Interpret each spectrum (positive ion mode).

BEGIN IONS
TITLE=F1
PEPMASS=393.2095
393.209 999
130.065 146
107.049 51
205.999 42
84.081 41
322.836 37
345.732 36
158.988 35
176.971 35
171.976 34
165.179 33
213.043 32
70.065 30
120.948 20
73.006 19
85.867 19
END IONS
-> Small ions: 130.065 C9H8N+, 107.049 C7H7O+, 84.081 C5H10N+, 70.065 C4H8N+. Commonly read as 130.065 (indole methylene), 84.081 (lysine or pipecolate immonium), 70.065 (proline immonium), though other structures fit. No formula scored well. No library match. CE 50.

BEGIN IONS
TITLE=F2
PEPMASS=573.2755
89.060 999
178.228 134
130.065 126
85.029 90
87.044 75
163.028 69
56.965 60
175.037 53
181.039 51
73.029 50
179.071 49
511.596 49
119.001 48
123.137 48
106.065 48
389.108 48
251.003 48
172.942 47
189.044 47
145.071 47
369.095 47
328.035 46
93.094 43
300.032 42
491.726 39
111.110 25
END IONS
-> Small ions: 130.065 C9H8N+, 89.060 C4H9O2+, 87.044 C4H7O2+, 85.029 C4H5O2+. Commonly read as 89.060 (polyethylene glycol unit), though other structures fit. No formula scored well. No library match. CE 60.

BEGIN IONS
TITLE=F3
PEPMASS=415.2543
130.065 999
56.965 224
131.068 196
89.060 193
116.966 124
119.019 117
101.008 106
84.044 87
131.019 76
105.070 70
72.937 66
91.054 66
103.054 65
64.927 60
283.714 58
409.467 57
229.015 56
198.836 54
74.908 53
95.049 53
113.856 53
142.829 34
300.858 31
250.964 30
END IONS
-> Composition C18H39O10+; not identified further. This scan alone may not settle the call. Much of the strong signal is not assigned to this ion. CE 80.

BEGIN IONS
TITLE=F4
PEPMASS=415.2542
89.060 999 C4H9O2+
87.044 133 C4H7O2+
130.065 120
56.965 87
73.028 68 C3H5O2+
178.227 60
59.049 45 C3H7O+
290.893 44
103.049 43
298.170 41
341.942 39
223.239 39
88.951 39
191.120 38
262.915 38
310.155 38
73.070 37
END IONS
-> [M+H]+ of C18H38O10; a weak lead is Nonaethylene glycol, OCCOCCOCCOCCOCCOCCOCCOCCOCCO or something close to it. This scan alone may not settle the call. CE 80.
Candidates for C18H38O10 [M+H]+, with the chance of each: Nonaethylene glycol, OCCOCCOCCOCCOCCOCCOCCOCCOCCO: 31% | not listed: 69%

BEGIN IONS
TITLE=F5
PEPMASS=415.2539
89.060 999 C4H9O2+
130.065 263
87.044 132 C4H7O2+
131.068 103
56.965 92
84.081 84
178.228 69
84.044 55
86.096 49
91.054 48 C7H7+
109.065 47 C7H9O+
93.070 47 C7H9+
116.966 47
213.080 44
72.081 43
190.019 43
111.064 43
150.037 41
328.009 40
202.982 40
213.044 40
67.928 39
395.285 38
219.986 38
147.014 38
152.885 26
141.973 23
260.925 22
END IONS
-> Tentatively Nonaethylene glycol, OCCOCCOCCOCCOCCOCCOCCOCCOCCO (C18H38O10, [M+H]+). CE 60.
Candidates for C18H38O10 [M+H]+, with the chance of each: Nonaethylene glycol, OCCOCCOCCOCCOCCOCCOCCOCCOCCO: 63% | not listed: 37%

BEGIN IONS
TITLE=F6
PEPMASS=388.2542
89.060 999 C4H9O2+
130.065 738
107.049 251 C7H7O+
56.965 198
206.048 192
213.043 186
188.038 134
231.055 106
201.995 103
195.092 84
195.033 82
85.028 79 C4H5O2+
175.028 72
268.149 64
145.029 63 C9H5O2+
105.070 63 C8H9+
121.065 62 C8H9O+
161.986 61
220.005 61
133.086 60 C6H13O3+
93.070 58 C7H9+
145.921 57
185.049 56
342.041 56
319.703 50
117.069 42 C9H9+
207.845 41
115.028 33
128.986 31
385.754 31
85.070 29
END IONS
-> Best ion formula, uncertain: C16H38NO9+. CE 60.

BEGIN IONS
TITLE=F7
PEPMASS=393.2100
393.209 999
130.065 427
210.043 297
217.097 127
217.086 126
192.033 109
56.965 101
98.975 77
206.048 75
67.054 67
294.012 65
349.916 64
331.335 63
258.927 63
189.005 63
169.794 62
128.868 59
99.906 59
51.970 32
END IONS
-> Best ion formula, uncertain: C16H34NaO9+. Another ion of the same compound would help confirm this. CE 50.

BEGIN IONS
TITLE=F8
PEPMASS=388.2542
130.065 999
56.965 496
107.049 189 C7H7O+
89.060 178 C4H9O2+
185.048 145
206.049 140
91.054 123 C7H7+
204.033 114
201.995 102
188.038 101
95.049 94 C6H7O+
183.033 87
79.054 87 C6H7+
131.068 86
137.005 81
165.022 78
103.054 74 C8H7+
171.032 63
175.027 61
213.043 59
84.960 58
115.006 54
276.993 52
167.038 50
90.948 49
201.043 48
80.049 48
204.858 47
244.033 47
144.958 47
127.069 46
81.070 45 C6H9+
215.939 44
174.210 44
375.218 40
153.172 27
END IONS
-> Best ion formula, uncertain: C16H38NO9+. This scan alone may not settle the call. CE 80.

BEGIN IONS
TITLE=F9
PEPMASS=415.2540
89.060 999 C4H9O2+
130.066 181
87.044 169 C4H7O2+
56.965 59
103.039 51 C4H7O3+
100.076 42
131.068 39
59.049 36
73.065 35
107.008 29
69.033 28
208.782 28
171.940 28
412.181 26
51.940 25
405.690 25
346.662 23
END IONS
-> Tentatively Nonaethylene glycol, OCCOCCOCCOCCOCCOCCOCCOCCOCCO (C18H38O10, [M+H]+). Likely class: Organooxygen compounds. CE 80.
Candidates for C18H38O10 [M+H]+, with the chance of each: Nonaethylene glycol, OCCOCCOCCOCCOCCOCCOCCOCCOCCO: 66% | not listed: 34%

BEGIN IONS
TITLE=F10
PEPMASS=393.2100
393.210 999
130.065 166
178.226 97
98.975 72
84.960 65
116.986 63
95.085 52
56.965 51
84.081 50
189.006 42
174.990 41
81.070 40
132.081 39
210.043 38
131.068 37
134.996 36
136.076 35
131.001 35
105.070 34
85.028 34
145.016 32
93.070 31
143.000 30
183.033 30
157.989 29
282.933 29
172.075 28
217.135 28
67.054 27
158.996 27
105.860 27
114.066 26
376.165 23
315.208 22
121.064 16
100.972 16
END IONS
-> Small ions: 136.076 C8H10NO+, 132.081 C9H10N+, 130.065 C9H8N+, 114.066 C4H8N3O+, 105.070 C8H9+, 95.085 C7H11+, 93.070 C7H9+, 85.028 C4H5O2+, 84.081 C5H10N+, 81.070 C6H9+, 67.054 C5H7+. Commonly read as 136.076 (tyrosine immonium), 130.065 (indole methylene), 84.081 (lysine or pipecolate immonium), though other structures fit. No formula scored well. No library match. CE 50.

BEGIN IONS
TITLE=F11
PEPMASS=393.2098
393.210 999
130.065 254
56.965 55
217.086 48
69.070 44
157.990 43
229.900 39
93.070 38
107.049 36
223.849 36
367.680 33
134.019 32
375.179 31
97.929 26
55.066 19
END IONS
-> Best ion formula, uncertain: C16H34NaO9+. Another ion of the same compound would help confirm this. CE 50.

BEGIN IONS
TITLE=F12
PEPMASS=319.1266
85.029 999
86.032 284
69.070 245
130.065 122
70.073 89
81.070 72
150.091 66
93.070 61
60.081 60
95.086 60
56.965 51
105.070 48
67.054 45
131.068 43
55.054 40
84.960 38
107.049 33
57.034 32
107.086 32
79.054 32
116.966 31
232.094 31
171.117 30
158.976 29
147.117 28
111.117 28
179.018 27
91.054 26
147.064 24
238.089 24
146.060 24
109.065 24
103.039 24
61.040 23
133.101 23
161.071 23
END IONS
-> Small ions: 150.091 C9H12NO+, 130.065 C9H8N+, 95.086 C7H11+, 93.070 C7H9+, 85.029 C4H5O2+, 81.070 C6H9+, 69.070 C5H9+, 60.081 C3H10N+. Commonly read as 85.029 (the acylcarnitine marker), though other structures fit. No formula scored well. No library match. CE 50.

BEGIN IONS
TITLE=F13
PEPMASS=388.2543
89.060 999 C4H9O2+
130.065 727
56.965 248
206.049 241
213.043 149
201.995 147
107.049 141 C7H7O+
187.064 129
185.048 125
188.038 121
87.044 110 C4H7O2+
137.005 88
105.070 84 C8H9+
231.053 84
214.947 77
178.228 65
169.054 61
161.985 57
175.027 52
167.038 49
133.085 48 C6H13O3+
84.960 47
146.077 44
170.059 43
195.033 43
351.329 42
198.950 39
145.065 38
103.962 29
END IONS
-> Best ion formula, uncertain: C16H38NO9+. CE 60.

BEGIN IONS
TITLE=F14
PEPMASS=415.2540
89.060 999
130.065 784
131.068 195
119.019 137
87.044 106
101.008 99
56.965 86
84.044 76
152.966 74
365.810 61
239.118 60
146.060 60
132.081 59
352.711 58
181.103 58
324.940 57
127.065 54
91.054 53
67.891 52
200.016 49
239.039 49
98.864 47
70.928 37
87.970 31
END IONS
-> [M+H]+ of C18H38O10; a weak lead is Nonaethylene glycol, OCCOCCOCCOCCOCCOCCOCCOCCOCCO or something close to it. Much of the strong signal is not assigned to this ion. CE 60.

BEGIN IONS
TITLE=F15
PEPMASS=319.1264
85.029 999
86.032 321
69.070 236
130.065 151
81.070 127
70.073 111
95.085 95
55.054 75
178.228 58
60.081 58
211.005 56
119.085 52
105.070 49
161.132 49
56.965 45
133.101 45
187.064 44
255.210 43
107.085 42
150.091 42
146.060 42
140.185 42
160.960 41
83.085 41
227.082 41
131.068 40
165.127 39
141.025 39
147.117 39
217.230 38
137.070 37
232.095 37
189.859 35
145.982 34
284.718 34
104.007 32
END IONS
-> Small ions: 130.065 C9H8N+, 119.085 C9H11+, 95.085 C7H11+, 85.029 C4H5O2+, 81.070 C6H9+, 69.070 C5H9+, 60.081 C3H10N+, 55.054 C4H7+. Commonly read as 130.065 (indole methylene), 85.029 (the acylcarnitine marker), though other structures fit. No formula scored well. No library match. CE 50.

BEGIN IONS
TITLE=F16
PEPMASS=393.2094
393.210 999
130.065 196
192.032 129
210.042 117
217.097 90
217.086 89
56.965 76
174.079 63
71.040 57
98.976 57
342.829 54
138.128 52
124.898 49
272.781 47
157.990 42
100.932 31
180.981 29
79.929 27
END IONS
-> Best ion formula, uncertain: C16H34NaO9+. Another ion of the same compound would help confirm this. CE 50.

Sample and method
Species named by the depositors: Homo sapiens
Study: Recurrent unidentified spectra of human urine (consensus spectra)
